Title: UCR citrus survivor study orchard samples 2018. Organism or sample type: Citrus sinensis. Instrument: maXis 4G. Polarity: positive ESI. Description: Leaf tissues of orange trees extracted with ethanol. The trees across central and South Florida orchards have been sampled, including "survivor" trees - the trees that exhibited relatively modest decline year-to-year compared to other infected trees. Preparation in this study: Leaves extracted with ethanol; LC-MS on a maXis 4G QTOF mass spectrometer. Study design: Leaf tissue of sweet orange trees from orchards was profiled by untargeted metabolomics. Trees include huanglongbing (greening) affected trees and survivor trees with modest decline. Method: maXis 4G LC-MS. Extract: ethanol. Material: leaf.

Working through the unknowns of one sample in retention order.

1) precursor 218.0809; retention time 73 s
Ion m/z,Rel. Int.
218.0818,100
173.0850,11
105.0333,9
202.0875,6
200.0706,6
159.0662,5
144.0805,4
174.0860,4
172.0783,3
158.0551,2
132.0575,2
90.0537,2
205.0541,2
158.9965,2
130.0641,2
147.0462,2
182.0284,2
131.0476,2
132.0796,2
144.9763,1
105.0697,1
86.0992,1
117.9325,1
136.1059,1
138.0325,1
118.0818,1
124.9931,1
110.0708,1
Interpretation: Ion formula C12H12NO3+; adduct and structure open. This scan alone may not settle the call.

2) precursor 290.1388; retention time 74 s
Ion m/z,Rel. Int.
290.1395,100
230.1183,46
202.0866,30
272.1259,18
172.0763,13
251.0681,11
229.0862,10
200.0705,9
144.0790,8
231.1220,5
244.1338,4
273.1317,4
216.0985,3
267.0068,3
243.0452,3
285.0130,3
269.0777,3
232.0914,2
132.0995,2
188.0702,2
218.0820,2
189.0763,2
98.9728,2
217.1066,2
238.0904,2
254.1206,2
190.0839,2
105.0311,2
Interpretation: Ion formula C16H20NO4+; adduct and structure open. This scan alone may not settle the call.

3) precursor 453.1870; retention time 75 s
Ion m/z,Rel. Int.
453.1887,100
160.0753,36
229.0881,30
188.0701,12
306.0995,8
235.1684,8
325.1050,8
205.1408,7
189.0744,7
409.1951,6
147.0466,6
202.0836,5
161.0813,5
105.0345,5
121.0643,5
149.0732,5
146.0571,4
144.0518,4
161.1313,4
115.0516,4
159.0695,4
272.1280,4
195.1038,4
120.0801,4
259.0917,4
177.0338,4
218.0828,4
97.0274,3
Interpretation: Neutral losses: CO2 to 409.1951. Low-mass fragments fit 120.0801 C8H10N+. No confident formula. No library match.

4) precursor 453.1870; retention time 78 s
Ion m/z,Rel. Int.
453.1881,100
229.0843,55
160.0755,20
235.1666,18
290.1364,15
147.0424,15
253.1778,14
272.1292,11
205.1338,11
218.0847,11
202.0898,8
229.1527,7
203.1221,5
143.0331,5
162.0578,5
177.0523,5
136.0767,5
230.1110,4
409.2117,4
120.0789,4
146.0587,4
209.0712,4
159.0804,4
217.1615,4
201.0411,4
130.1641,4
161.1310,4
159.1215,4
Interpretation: Ion formula C21H29N2O9+; adduct and structure open. This scan alone may not settle the call.

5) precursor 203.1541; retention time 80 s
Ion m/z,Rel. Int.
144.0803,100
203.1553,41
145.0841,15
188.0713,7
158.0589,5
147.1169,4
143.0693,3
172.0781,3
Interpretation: Ion formula C13H19N2+; adduct and structure open. This scan alone may not settle the call. Confidence 0.97.
Peak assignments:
- 144.0803 C10H10N+ loss of C3H9N
- 203.1553 C13H19N2+ (precursor)

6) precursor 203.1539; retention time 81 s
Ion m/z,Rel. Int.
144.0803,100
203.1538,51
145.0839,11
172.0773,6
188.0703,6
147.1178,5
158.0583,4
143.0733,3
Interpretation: Ion formula C13H19N2+; adduct and structure open. This scan alone may not settle the call. Confidence 0.97.
Peak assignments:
- 144.0803 C10H10N+ loss of C3H9N
- 203.1538 C13H19N2+ (precursor)

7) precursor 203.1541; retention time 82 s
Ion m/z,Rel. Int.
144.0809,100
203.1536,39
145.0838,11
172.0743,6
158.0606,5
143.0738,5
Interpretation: Ion formula C13H19N2+; adduct and structure open. This scan alone may not settle the call. Confidence 0.97.
Peak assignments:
- 144.0809 C10H10N+ loss of C3H9N
- 203.1536 C13H19N2+ (precursor)

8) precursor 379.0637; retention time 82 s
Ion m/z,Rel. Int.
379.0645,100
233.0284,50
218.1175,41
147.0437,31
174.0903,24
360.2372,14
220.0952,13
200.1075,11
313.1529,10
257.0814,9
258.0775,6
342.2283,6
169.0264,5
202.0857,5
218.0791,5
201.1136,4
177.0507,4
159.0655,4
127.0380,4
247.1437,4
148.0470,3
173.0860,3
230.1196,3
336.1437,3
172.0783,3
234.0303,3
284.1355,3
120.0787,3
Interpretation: Likely Coumaroyl + C6H9O8, O=C(C=Cc1ccc(O)cc1)OC(C(=O)O)C(O)C(O)C(O)C(=O)O or a close isomer (C15H16O10, [M+Na]+).

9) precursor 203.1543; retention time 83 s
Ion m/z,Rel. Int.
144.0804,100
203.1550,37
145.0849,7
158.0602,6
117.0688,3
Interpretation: Ion formula C13H19N2+; adduct and structure open. This scan alone may not settle the call. Confidence 0.97.
Peak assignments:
- 144.0804 C10H10N+ loss of C3H9N
- 203.1550 C13H19N2+ (precursor)

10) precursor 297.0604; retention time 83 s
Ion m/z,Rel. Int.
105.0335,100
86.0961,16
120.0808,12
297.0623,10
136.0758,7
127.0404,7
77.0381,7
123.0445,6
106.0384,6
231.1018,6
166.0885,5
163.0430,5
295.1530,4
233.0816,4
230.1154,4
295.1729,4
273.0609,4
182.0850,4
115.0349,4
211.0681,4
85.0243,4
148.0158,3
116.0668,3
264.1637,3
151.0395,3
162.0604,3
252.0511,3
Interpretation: Low-mass fragments fit 123.0445 C7H7O2+, 86.0961 C5H12N+, 77.0381 C6H5+. Possible markers: 86.0961 (leucine or isoleucine immonium). No confident formula. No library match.

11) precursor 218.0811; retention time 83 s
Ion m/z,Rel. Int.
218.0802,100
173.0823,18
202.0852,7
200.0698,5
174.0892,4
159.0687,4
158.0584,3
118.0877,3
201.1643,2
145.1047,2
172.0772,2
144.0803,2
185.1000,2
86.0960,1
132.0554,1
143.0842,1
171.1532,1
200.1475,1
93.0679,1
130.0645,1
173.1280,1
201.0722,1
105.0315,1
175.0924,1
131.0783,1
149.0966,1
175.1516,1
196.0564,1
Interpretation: Ion formula C12H12NO3+; adduct and structure open. This scan alone may not settle the call.

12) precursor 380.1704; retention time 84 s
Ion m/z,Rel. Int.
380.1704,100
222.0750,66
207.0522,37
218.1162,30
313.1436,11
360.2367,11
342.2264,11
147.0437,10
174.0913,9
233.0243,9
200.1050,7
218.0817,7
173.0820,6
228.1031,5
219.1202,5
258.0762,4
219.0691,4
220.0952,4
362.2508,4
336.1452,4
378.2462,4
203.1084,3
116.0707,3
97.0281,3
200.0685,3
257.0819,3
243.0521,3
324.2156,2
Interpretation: Tentative composition C19H26NO7+. Confidence 0.76.
Possible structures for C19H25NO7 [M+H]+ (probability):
- C#CCCC(=O)NCCc1ccc(OC2OC(CO)C(O)C(O)C2O)cc1 0.10
- none of these 0.90
Peak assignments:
- 97.0281 C5H5O2+
- 116.0707 C5H10NO2+
- 147.0437 C9H7O2+
- 174.0913 C11H12NO+
- 207.0522 C10H9NO4+•
- 218.0817 C12H12NO3+ loss of C7H14O4
- 218.1162 C13H16NO2+ loss of C6H10O5
- 222.0750 C11H12NO4+ loss of C8H14O3
- 380.1704 C19H26NO7+ (precursor)

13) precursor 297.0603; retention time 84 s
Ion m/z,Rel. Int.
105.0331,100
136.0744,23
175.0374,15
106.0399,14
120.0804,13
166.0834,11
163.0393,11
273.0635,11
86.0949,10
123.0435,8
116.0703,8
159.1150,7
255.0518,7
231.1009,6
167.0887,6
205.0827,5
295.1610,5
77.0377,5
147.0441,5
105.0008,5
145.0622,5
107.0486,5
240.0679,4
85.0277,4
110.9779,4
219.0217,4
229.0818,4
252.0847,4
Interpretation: Low-mass fragments fit 116.0703 C5H10NO2+, 77.0377 C6H5+. No confident formula. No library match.

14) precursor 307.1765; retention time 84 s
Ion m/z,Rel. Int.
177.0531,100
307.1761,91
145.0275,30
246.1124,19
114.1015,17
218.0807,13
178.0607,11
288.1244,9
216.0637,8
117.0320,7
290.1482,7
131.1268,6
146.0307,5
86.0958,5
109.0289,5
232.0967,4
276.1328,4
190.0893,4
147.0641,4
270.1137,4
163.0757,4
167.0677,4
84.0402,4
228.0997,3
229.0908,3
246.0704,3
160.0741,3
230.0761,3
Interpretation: Likely Feruloyl agmatine, COc1cc(C=CC(=O)NCCCCNC(=N)N)ccc1O or a close isomer (C15H22N4O3, [M+H]+). Confidence 0.80.
Possible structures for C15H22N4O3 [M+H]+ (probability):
- Feruloyl agmatine, COc1cc(C=CC(=O)NCCCCNC(=N)N)ccc1O 0.13
- none of these 0.87
Peak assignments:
- 86.0958 C5H12N+
- 109.0289 C6H5O2+ loss of C9H18N4O
- 114.1015 C5H12N3+ loss of C10H11NO3
- 145.0275 C9H5O2+ loss of C6H18N4O
- 177.0531 C8H7N3O2+•
- 178.0607 C8H8N3O2+ loss of C7H15NO
- 218.0807 C12H12NO3+ loss of C3H11N3
- 232.0967 C13H14NO3+ loss of C2H9N3
- 246.1124 C14H16NO3+ loss of CH7N3
- 276.1328 C14H18N3O3+ loss of CH5N
- 290.1482 C15H20N3O3+ loss of NH3
- 307.1761 C15H23N4O3+ (precursor)

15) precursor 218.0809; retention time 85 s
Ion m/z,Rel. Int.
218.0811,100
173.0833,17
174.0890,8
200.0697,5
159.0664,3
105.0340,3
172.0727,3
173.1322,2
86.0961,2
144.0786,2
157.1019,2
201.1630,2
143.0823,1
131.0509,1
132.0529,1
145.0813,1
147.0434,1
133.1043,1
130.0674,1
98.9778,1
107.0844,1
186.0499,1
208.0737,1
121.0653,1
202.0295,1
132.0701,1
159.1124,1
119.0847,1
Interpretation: Ion formula C12H12NO3+; adduct and structure open. This scan alone may not settle the call. Confidence 0.96.
Peak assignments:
- 105.0340 C7H5O+ loss of C5H7NO2
- 147.0434 C9H7O2+ loss of C3H5NO
- 173.0833 C11H11NO+•
- 200.0697 C12H10NO2+ loss of H2O
- 218.0811 C12H12NO3+ (precursor)
